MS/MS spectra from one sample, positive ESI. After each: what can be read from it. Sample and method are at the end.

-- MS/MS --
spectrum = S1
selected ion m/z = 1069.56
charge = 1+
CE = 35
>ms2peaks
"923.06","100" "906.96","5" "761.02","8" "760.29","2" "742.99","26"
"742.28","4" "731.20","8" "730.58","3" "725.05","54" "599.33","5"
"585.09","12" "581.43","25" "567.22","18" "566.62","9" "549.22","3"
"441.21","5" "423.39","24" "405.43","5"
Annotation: Ion formula probably C54H85O21+. This spectrum alone may not be enough to confirm it. Eluted at 36.0 min.

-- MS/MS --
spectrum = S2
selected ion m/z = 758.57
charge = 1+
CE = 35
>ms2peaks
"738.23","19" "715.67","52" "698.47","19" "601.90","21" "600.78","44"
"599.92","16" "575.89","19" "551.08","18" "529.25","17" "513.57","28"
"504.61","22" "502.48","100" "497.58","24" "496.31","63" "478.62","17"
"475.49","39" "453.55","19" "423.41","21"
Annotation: Ion formula probably C42H81NO8P+. This spectrum alone may not be enough to confirm it. Eluted at 42.7 min.

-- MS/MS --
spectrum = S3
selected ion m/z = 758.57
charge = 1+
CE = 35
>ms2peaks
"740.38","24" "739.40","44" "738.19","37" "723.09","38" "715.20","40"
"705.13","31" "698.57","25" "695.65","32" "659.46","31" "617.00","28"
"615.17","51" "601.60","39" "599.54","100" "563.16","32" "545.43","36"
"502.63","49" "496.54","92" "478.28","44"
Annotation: Ion formula probably C42H81NO8P+. This spectrum alone may not be enough to confirm it. Eluted at 36.6 min.

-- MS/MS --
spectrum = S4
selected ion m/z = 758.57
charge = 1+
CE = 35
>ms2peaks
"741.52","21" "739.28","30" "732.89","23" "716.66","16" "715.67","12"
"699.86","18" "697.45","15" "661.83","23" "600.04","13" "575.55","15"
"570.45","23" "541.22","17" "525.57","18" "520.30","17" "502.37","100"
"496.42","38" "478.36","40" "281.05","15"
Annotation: Ion formula probably C42H81NO8P+. This spectrum alone may not be enough to confirm it. Eluted at 43.3 min.

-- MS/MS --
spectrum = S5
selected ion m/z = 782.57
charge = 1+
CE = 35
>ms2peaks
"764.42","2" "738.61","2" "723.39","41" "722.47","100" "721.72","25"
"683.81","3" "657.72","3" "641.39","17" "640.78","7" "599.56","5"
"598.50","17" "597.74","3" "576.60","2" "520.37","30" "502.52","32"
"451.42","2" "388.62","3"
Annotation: Ion formula probably C44H81NO8P+. This spectrum alone may not be enough to confirm it. Eluted at 44.6 min.

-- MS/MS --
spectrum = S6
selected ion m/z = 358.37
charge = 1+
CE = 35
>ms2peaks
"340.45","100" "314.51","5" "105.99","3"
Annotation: Ion formula probably C22H48NO2+. This spectrum alone may not be enough to confirm it. Eluted at 41.2 min.

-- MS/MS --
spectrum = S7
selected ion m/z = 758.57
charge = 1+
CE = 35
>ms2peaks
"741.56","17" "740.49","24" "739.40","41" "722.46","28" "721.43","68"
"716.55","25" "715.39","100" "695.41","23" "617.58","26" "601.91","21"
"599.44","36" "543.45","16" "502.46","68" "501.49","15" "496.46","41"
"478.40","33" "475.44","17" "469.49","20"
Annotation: Ion formula probably C42H81NO8P+. This spectrum alone may not be enough to confirm it. Eluted at 39.7 min.

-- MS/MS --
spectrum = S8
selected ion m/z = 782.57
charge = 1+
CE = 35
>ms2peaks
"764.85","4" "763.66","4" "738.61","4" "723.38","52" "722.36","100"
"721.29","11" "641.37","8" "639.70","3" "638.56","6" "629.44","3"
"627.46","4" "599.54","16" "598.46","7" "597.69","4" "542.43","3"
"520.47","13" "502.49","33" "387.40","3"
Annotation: Ion formula probably C44H81NO8P+. This spectrum alone may not be enough to confirm it. Eluted at 42.3 min.

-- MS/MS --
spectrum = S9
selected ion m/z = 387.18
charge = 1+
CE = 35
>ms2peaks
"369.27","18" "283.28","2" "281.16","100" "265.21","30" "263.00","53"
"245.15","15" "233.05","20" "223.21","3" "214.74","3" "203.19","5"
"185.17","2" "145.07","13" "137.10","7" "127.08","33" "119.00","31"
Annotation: Ion formula probably C22H27O6+. This spectrum alone may not be enough to confirm it. Eluted at 36.8 min.

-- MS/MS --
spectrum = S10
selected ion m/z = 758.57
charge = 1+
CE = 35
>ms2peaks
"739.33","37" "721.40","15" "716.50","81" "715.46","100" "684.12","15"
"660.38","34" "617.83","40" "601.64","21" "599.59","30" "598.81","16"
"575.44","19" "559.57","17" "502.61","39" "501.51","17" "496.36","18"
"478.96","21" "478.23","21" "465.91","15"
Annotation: Ion formula probably C42H81NO8P+. This spectrum alone may not be enough to confirm it. Eluted at 40.9 min.

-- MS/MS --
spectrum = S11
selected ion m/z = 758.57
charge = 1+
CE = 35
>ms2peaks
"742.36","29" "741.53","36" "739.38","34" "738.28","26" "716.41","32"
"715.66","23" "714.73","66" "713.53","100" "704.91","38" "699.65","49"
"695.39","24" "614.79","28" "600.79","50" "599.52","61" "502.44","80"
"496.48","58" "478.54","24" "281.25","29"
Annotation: Ion formula probably C42H81NO8P+. This spectrum alone may not be enough to confirm it. Eluted at 37.2 min.

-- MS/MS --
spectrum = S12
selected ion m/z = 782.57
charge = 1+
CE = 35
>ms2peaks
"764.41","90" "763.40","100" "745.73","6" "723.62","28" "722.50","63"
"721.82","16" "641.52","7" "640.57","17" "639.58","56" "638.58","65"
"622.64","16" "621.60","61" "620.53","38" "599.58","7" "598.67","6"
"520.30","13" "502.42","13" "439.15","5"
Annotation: Ion formula probably C44H81NO8P+. This spectrum alone may not be enough to confirm it. Eluted at 35.4 min.

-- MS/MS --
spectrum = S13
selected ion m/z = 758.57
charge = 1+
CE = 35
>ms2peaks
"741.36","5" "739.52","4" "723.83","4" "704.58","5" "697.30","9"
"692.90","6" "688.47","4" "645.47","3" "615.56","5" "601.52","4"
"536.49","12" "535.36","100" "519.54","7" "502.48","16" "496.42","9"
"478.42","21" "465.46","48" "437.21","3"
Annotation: Ion formula probably C42H81NO8P+. This spectrum alone may not be enough to confirm it. Eluted at 44.0 min.

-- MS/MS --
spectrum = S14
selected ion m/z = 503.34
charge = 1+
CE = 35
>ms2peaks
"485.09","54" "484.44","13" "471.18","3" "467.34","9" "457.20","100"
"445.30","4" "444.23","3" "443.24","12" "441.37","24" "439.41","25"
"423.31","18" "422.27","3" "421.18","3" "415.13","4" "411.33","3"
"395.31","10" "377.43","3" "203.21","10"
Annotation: Ion formula probably C30H47O6+. This spectrum alone may not be enough to confirm it. Eluted at 34.0 min.

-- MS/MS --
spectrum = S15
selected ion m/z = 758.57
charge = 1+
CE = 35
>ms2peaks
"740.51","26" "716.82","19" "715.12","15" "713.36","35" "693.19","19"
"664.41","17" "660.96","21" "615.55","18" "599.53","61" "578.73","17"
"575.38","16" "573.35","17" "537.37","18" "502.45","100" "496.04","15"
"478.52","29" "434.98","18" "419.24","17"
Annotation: Ion formula probably C42H81NO8P+. This spectrum alone may not be enough to confirm it. Eluted at 37.6 min.

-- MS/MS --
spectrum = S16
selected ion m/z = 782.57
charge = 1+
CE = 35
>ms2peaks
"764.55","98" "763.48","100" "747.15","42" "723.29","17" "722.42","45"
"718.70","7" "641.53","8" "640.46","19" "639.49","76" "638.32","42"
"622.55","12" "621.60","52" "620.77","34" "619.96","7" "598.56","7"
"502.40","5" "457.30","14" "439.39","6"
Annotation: Ion formula probably C44H81NO8P+. This spectrum alone may not be enough to confirm it. Eluted at 34.8 min.

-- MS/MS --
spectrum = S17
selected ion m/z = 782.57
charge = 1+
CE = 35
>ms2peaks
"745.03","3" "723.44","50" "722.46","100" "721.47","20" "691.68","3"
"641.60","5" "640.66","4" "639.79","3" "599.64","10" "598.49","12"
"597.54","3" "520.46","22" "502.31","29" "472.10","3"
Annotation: Ion formula probably C44H81NO8P+. This spectrum alone may not be enough to confirm it. Eluted at 43.1 min.

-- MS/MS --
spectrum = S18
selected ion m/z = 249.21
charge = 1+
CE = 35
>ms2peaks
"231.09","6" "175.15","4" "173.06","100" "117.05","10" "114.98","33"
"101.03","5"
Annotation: Ion formula probably C13H29O4+. This spectrum alone may not be enough to confirm it. Eluted at 36.7 min.

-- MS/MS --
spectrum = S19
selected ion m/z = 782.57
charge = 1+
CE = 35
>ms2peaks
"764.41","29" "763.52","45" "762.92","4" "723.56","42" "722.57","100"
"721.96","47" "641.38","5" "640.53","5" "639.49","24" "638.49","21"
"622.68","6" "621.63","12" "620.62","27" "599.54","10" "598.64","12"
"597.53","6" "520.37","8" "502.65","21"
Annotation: Ion formula probably C44H81NO8P+. This spectrum alone may not be enough to confirm it. Eluted at 36.2 min.

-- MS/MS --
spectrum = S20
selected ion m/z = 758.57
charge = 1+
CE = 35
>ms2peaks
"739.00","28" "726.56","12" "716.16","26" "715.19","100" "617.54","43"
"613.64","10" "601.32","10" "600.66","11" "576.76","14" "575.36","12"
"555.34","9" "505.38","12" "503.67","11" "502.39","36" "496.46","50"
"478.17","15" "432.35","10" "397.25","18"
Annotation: Ion formula probably C42H81NO8P+. This spectrum alone may not be enough to confirm it. Eluted at 40.1 min.

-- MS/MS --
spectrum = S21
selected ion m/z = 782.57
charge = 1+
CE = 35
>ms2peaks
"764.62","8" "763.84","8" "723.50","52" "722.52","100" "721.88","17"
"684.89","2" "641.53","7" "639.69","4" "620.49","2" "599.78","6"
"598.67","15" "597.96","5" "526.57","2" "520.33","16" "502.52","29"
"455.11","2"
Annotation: A weak lead: PC 36:4, C44H80NO8P, [M+H]+. This spectrum alone may not be enough to confirm it. Confidence 0.59. Eluted at 43.6 min.

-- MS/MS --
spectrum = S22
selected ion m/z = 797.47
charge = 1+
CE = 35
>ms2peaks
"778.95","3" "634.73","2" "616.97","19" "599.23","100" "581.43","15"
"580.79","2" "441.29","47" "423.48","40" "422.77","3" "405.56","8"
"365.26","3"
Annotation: Ion formula probably C42H69O14+. This spectrum alone may not be enough to confirm it. Eluted at 35.2 min.

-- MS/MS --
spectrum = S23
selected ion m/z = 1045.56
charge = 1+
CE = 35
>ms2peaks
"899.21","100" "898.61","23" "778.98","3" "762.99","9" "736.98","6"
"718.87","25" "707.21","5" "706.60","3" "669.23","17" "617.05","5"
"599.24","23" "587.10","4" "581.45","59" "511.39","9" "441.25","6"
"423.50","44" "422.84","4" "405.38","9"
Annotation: Ion formula probably C52H85O21+. This spectrum alone may not be enough to confirm it. Eluted at 34.2 min.

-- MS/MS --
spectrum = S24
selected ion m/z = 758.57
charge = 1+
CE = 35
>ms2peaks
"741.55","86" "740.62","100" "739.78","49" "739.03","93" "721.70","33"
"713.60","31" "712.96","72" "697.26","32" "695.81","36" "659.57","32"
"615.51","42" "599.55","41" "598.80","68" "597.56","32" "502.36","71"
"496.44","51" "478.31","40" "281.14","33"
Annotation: Ion formula probably C42H81NO8P+. This spectrum alone may not be enough to confirm it. Eluted at 35.6 min.

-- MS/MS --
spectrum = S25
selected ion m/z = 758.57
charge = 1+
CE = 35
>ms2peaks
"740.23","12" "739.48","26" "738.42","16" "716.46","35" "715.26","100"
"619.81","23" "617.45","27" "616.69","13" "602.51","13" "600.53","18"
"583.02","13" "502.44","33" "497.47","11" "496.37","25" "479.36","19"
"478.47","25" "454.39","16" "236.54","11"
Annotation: Ion formula probably C42H81NO8P+. This spectrum alone may not be enough to confirm it. Eluted at 41.7 min.

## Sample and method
Listed for the study as a whole: Medicago truncatula, blank sample
Instrument: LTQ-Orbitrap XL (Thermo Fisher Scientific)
Sample metadata: treatment: 15N-labeled; organism: Medicago truncatula; cultivar: Jemalong A17; tissue: shoot
Title: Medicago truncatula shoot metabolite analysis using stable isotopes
